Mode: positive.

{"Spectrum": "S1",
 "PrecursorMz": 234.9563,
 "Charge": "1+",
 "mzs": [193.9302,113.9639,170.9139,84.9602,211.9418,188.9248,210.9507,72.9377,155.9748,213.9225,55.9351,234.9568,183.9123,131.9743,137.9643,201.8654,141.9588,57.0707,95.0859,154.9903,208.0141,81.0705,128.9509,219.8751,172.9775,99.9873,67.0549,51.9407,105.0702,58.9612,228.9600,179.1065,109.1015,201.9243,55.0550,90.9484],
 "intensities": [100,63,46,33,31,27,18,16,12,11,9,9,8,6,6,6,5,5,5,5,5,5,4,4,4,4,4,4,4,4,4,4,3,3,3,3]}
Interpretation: Likely inorganic or metal-containing ion. Confidence 0.80. RT = 6.3 min

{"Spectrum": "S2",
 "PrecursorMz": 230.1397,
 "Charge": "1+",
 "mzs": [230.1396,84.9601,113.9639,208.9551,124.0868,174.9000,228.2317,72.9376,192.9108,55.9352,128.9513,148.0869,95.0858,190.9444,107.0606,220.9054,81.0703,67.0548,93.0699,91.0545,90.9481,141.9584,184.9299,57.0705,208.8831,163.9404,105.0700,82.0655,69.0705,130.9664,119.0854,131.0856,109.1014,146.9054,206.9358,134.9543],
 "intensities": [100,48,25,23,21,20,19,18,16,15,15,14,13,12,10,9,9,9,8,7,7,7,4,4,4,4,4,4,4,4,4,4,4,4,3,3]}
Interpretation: Best ion formula, uncertain: C12H16N5+. A better scan would help confirm this. Some main peaks are unassigned, so the spectrum may be mixed. RT = 6.3 min

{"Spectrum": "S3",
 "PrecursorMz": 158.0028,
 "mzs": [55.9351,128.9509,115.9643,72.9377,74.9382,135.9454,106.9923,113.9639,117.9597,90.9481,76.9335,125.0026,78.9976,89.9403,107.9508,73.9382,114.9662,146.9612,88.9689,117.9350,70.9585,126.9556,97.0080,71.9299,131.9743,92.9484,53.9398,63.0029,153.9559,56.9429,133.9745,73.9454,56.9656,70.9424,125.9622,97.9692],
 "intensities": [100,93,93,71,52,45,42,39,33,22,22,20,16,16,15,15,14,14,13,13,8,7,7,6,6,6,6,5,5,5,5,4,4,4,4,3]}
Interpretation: Likely inorganic or metal-containing ion. Confidence 0.80. RT = 6.3 min

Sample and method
Source: Mus musculus
Mass spectrometer: Q Exactive
Latitude and longitude as deposited: 35.19 N, 97.44 W
Method: C8 column, positive mode, Q Exactive
Extract: methanol-water (1:1)
Material: heart slices
Project: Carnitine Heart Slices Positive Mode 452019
